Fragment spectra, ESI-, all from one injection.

{"title": "S1", "prec_mz": 803.6006, "z": "1-", "ce": 35, "masses": [125.0963,131.0595,140.9774,187.0963,195.1366,196.2051,243.1227,261.1323,277.2148,279.2303,281.2471,291.9395,295.2263,297.2415,336.3121,344.8539,349.6875,403.8336,525.3778,539.3558,541.3761,803.6004], "heights": [41,3,3,15,4,3,5,8,5,7,21,4,13,5,5,4,4,4,15,18,6,100], "annotation": ["C8H13O-","","","C9H15O4-","C12H19O2-","","C12H19O5-","C12H21O6-","C18H29O2-","C18H31O2-","C18H33O2-","","C18H31O3-","C18H33O3-","","","","","C30H53O7-","C30H51O8-","C30H53O8-","precursor"]}
Result: Tentative composition C48H83O9-. RT 4.4 min.

{"title": "S2", "prec_mz": 793.5803, "z": "1-", "ce": 35, "masses": [91.0979,93.0853,97.0308,103.0571,105.1351,110.8577,112.0642,114.8879,119.9546,121.9082,125.0964,187.0960,255.2310,265.8931,293.2103,315.0518,499.3600,633.4238,735.5652,793.5789], "heights": [16,15,16,15,26,18,20,19,18,17,85,62,100,25,64,28,58,30,33,51], "annotation": ["","","","","","","","","","","C8H13O-","C9H15O4-","C16H31O2-","","C18H29O3-","","C28H51O7-","","","precursor"]}
Result: Likely formula C46H82O10 ([M-H]-, ion C46H81O10-). This scan alone may not settle the call. (p = 0.82). RT 4.4 min.

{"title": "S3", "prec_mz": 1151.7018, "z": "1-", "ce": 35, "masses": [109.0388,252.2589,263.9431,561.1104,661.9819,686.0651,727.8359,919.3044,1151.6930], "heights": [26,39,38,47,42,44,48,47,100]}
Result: Tentative composition C57H103N2O21-. This scan alone may not settle the call. Some main peaks are unassigned, so the spectrum may be mixed. RT 4.4 min.

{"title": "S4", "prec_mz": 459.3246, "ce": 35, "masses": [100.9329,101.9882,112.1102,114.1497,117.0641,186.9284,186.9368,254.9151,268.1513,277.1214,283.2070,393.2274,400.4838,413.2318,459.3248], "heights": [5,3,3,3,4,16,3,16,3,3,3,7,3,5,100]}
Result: Tentative composition C32H43O2-. This ion alone may not settle the call. RT 4.4 min.

{"title": "S5", "prec_mz": 777.5849, "z": "1-", "ce": 35, "masses": [97.0651,123.0805,125.0961,174.1705,187.0961,195.1376,201.2593,243.1222,255.2310,261.1324,269.2105,277.2155,281.2466,295.2257,297.2415,497.3453,499.3611,513.3409,525.3793,539.3558,678.5298,777.5841], "heights": [3,3,46,2,22,5,2,8,31,10,5,5,9,21,3,3,26,3,5,13,3,100], "annotation": ["C6H9O-","C8H11O-","C8H13O-","","C9H15O4-","C12H19O2-","","C12H19O5-","C16H31O2-","C12H21O6-","C16H29O3-","C18H29O2-","C18H33O2-","C18H31O3-","C18H33O3-","C28H49O7-","C28H51O7-","C28H49O8-","C30H53O7-","C30H51O8-","","precursor"]}
Result: Tentative composition C46H81O9-. RT 4.4 min.

{"title": "S6", "prec_mz": 775.5693, "ce": 35, "masses": [105.0917,105.0961,125.0962,143.9594,187.0963,204.1577,253.0302,255.2309,261.1328,281.2460,291.8864,293.2105,295.2270,301.2149,342.0510,497.3466,499.3632,511.3288,539.3555,639.2042,763.6318,775.5689], "heights": [7,8,53,7,17,7,9,15,14,10,10,18,12,9,9,12,18,11,10,9,11,100], "annotation": ["C5H13O2-","","C8H13O-","","C9H15O4-","","","C16H31O2-","C12H21O6-","C18H33O2-","","C18H29O3-","C18H31O3-","C20H29O2-","","C28H49O7-","C28H51O7-","C28H47O8-","C30H51O8-","","","precursor"]}
Result: Tentative composition C46H79O9-. RT 4.4 min.

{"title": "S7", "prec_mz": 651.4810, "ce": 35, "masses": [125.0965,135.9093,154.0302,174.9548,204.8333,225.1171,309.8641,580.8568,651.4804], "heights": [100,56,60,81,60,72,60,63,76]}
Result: Tentative composition C38H67O8-. This ion alone may not settle the call. Some main peaks are unassigned, so the spectrum may be mixed. RT 4.4 min.

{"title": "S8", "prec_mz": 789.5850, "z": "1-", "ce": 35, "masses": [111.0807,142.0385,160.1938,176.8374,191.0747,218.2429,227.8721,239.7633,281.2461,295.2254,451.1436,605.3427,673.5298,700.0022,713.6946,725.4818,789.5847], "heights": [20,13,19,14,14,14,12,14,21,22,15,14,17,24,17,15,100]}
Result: Tentative composition C47H81O9-. This scan alone may not settle the call. Some main peaks are unassigned, so the spectrum may be mixed. RT 4.4 min.

{"title": "S9", "prec_mz": 819.5956, "z": "1-", "ce": 35, "masses": [97.0654,125.0963,141.8921,149.1221,187.0960,281.2471,293.2108,377.2176,525.3770,537.3399,642.2261,713.6868,801.5848], "heights": [18,80,20,21,30,100,58,25,35,35,30,26,49], "annotation": ["C6H9O-","C8H13O-","","","C9H15O4-","C18H33O2-","C18H29O3-","C18H33O8-","C30H53O7-","C30H49O8-","","","C48H81O9- loss of H2O"]}
Result: Tentative composition C48H83O10-. RT 4.4 min.

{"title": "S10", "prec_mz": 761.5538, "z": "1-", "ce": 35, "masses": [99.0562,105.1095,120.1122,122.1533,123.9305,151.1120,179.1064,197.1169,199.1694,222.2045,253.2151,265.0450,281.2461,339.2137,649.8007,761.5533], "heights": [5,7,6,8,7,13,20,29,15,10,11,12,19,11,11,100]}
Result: No annotation. RT 4.4 min.

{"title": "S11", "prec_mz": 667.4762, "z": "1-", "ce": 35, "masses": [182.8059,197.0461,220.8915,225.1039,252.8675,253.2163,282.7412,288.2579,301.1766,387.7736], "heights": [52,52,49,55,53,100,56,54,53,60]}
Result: Tentative composition C38H67O9-. This ion alone may not settle the call. Some main peaks are unassigned, so the spectrum may be mixed. RT 4.4 min.

{"title": "S12", "prec_mz": 793.5801, "z": "1-", "ce": 35, "masses": [125.0962,142.9626,178.1165,186.8654,187.0960,203.7699,255.2311,293.2101,345.9220,485.2548,499.3622,651.0424,793.5829], "heights": [100,23,27,23,60,22,93,39,26,31,54,31,59], "annotation": ["C8H13O-","","","","C9H15O4-","","C16H31O2-","C18H29O3-","","","C28H51O7-","","precursor"]}
Result: Likely formula C46H82O10 ([M-H]-, ion C46H81O10-). Likely class: Glycerolipids. This scan alone may not settle the call. (p = 0.82). RT 4.4 min.

{"title": "S13", "prec_mz": 507.3665, "ce": 35, "masses": [101.0599,111.0311,140.9774,149.0964,162.8958,193.0857,237.8416,296.1226,374.1972,442.6659,461.3383,463.3773], "heights": [39,30,26,50,26,100,24,28,23,25,56,92], "annotation": ["C5H9O2-","","","C10H13O-","","C11H13O3-","","","","","","C29H51O4- loss of CO2"]}
Result: Likely formula C30H52O6 ([M-H]-, ion C30H51O6-). This scan alone may not settle the call. (p = 0.75). RT 4.4 min.

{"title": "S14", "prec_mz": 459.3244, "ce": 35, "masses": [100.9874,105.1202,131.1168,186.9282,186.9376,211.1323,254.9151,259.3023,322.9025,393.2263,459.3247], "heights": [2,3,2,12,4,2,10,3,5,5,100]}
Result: Tentative composition C32H43O2-. This ion alone may not settle the call. RT 4.4 min.

{"title": "S15", "prec_mz": 777.5850, "z": "1-", "ce": 35, "masses": [97.0651,123.0805,125.0962,187.0962,227.1975,232.9872,236.9399,243.1221,255.2311,259.0737,261.1324,269.2105,277.2158,281.2476,295.2257,337.0902,378.6849,432.0681,452.1096,499.3621,539.3565,777.5844], "heights": [4,2,36,19,2,2,3,7,30,3,11,3,6,4,15,3,3,2,3,23,12,100], "annotation": ["C6H9O-","C8H11O-","C8H13O-","C9H15O4-","","","","C12H19O5-","C16H31O2-","C18H11O2-","C12H21O6-","C16H29O3-","C18H29O2-","C18H33O2-","C18H31O3-","C16H17O8-","","","","C28H51O7-","C30H51O8-","precursor"]}
Result: Tentative composition C46H81O9-. RT 4.5 min.

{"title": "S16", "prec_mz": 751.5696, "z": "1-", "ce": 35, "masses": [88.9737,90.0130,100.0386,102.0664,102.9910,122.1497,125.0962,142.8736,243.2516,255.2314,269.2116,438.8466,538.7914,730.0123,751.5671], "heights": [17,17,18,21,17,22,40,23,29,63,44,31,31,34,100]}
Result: Composition C44H79O9-; not identified further. This scan alone may not settle the call. RT 4.5 min.

{"title": "S17", "prec_mz": 803.6007, "z": "1-", "ce": 35, "masses": [125.0962,166.1809,187.0962,195.1373,200.0475,205.1165,209.0771,243.1218,261.1324,277.2158,278.7109,281.2467,293.7130,295.2260,319.0044,349.7322,357.2213,401.3439,497.5553,525.3771,539.3561,803.6001], "heights": [45,3,22,6,3,3,3,8,9,5,3,35,3,20,3,3,3,3,3,25,16,100], "annotation": ["C8H13O-","","C9H15O4-","C12H19O2-","","","","C12H19O5-","C12H21O6-","C18H29O2-","","C18H33O2-","","C18H31O3-","","","C26H29O-","C27H45O2-","","C30H53O7-","C30H51O8-","precursor"]}
Result: Tentative composition C48H83O9-. RT 4.5 min.

{"title": "S18", "prec_mz": 801.5852, "ce": 35, "masses": [125.0963,135.8912,159.8625,233.9517,260.8104,293.2116,533.7806,537.3414,801.5826], "heights": [69,19,20,24,20,26,25,30,100], "annotation": ["C8H13O-","","","","","C18H29O3-","","C30H49O8-","precursor"]}
Result: Tentative composition C48H81O9-. This ion alone may not settle the call. (p = 0.80). RT 4.5 min.

{"title": "S19", "prec_mz": 775.5696, "ce": 35, "masses": [102.0598,125.0963,144.1011,187.0958,238.2575,243.1220,253.2149,255.2314,255.9955,261.1324,266.0736,267.1949,293.2100,499.3612,537.3396,737.5986,767.7326,775.5692], "heights": [5,50,7,14,9,10,9,37,9,16,10,10,26,21,16,10,10,100], "annotation": ["","C8H13O-","","C9H15O4-","","C12H19O5-","C16H29O2-","C16H31O2-","","C12H21O6-","","C16H27O3-","C18H29O3-","C28H51O7-","C30H49O8-","","","precursor"]}
Result: Likely formula C46H80O9 ([M-H]-, ion C46H79O9-). (p = 0.84). RT 4.5 min.

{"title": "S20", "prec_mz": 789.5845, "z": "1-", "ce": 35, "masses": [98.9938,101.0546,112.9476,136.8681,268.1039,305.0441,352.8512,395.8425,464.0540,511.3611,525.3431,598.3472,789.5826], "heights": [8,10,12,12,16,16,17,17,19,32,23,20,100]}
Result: Tentative composition C47H81O9-. This scan alone may not settle the call. RT 4.5 min.

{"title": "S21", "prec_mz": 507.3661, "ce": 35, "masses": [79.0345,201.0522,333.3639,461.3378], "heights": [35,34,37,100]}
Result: Composition C30H51O6-; not identified further. This scan alone may not settle the call. Some main peaks are unassigned, so the spectrum may be mixed. RT 4.5 min.

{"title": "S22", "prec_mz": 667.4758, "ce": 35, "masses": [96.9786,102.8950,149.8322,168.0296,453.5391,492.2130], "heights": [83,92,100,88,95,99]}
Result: Tentative composition C38H67O9-. This ion alone may not settle the call. Some main peaks are unassigned, so the spectrum may be mixed. RT 4.5 min.

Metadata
Organism or sample type: Homo sapiens
Acquired on: Obitrap ID-X Tribrid
Material: tibial bone
Decomposition stage: Fresh
Clinical group: deceased body donor
Method: HILIC, negative ESI, metabolomics
Time: 2-10 days (fresh, pre-placement)
Data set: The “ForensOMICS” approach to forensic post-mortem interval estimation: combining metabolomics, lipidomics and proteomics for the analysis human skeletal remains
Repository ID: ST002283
